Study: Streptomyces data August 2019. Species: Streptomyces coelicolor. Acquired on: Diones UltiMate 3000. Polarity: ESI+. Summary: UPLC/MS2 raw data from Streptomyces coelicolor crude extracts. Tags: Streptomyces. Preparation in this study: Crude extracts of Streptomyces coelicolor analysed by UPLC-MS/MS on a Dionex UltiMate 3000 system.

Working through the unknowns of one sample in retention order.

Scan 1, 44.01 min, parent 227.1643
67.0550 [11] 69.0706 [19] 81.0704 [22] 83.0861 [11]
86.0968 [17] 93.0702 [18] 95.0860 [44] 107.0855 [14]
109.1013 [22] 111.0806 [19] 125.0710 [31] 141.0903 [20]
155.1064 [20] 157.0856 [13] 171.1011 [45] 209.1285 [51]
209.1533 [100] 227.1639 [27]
Losses from the precursor: H2O to 209.1533, C4H8 to 171.1011. By mass alone: 109.1013 C8H13+, 107.0855 C8H11+, 95.0860 C7H11+, 93.0702 C7H9+, 83.0861 C6H11+, 81.0704 C6H9+, 69.0706 C5H9+, 67.0550 C5H7+. Formula: undetermined. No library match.

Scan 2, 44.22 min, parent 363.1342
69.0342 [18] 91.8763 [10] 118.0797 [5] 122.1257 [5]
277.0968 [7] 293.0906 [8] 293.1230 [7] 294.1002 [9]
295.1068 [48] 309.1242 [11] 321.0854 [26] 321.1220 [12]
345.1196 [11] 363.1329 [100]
Ion C21H19N2O4+, likely [M+H]+ of C21H18N2O4; structure open. Confidence 0.79.
Peak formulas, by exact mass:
- 363.1329 precursor
- 321.1220 C19H17N2O3+ (loss of C2H2O)
- 321.0854 C18H13N2O4+ (loss of C3H6)
- 309.1242 C18H17N2O3+ (loss of C3H2O)
- 295.1068 C17H15N2O3+ (loss of C4H4O)
- 293.0906 C17H13N2O3+ (loss of C4H6O)
- 277.0968 C17H13N2O2+ (loss of C4H6O2)
- 69.0342 C4H5O+

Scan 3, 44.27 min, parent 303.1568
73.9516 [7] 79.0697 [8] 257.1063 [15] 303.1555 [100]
The ion is C16H24NaO4+. Another ion of the same compound would help confirm this.

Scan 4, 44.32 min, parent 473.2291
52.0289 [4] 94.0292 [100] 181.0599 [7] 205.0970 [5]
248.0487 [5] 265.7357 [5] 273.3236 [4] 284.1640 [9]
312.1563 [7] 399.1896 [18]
Formula candidates: C25H33N2O7+, score 0.11. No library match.

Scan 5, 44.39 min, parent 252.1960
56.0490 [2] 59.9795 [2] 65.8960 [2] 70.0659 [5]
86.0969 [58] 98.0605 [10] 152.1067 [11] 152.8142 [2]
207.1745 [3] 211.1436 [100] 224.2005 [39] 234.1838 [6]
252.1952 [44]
Ion formula probably C15H26NO2+. Confidence 0.82.
Peak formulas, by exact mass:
- 252.1952 precursor
- 234.1838 C15H24NO+ (loss of H2O)
- 224.2005 C14H26NO+ (loss of CO)
- 152.1067 C9H14NO+
- 98.0605 C5H8NO+
- 86.0969 C5H12N+
- 70.0659 C4H8N+

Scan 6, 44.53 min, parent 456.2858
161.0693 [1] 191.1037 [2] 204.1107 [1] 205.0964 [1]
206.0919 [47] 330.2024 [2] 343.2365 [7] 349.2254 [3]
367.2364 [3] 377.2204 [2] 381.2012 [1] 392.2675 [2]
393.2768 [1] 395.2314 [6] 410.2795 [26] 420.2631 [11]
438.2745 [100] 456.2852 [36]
Losses from the precursor: H2O to 438.2745, 2 H2O to 420.2631, CH2O2 to 410.2795. Formula candidates: C26H38N3O4+, score 0.89. The first would be C26H37N3O4 as [M+H]+. Assuming C26H38N3O4+: peaks explained: 438.2745 C26H36N3O3+, 420.2631 C26H34N3O2+, 410.2795 C25H36N3O2+, 395.2314 C24H31N2O3+, 343.2365 C21H31N2O2+, 206.0919 C10H12N3O2+. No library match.

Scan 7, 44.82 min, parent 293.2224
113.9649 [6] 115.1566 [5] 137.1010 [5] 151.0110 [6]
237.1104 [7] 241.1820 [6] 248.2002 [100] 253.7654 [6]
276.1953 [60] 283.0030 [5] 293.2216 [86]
Ion formula probably C17H29N2O2+. Confidence 0.82.
Peak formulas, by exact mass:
- 293.2216 precursor
- 276.1953 C17H26NO2+ (loss of NH3)
- 248.2002 C16H26NO+ (loss of CH3NO)

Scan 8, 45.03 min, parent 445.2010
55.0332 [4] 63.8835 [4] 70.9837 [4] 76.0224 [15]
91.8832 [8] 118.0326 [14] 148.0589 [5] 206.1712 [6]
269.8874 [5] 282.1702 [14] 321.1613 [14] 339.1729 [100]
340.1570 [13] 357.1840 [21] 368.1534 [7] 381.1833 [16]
Ion formula probably C20H33N2O7S+. Confidence 0.53.
Peak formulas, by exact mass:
- 381.1833 C19H29N2O4S+ (loss of CH2O2 + H2O)
- 368.1534 C18H26NO5S+ (loss of C2H7NO2)
- 357.1840 C17H29N2O4S+ (loss of C3H4O3)
- 340.1570 C17H26NO4S+
- 339.1729 C17H27N2O3S+
- 321.1613 C17H25N2O2S+
- 282.1702 C15H24NO4+
- 148.0589 C5H10NO4+
- 118.0326 C4H8NOS+
- 76.0224 C2H6NS+
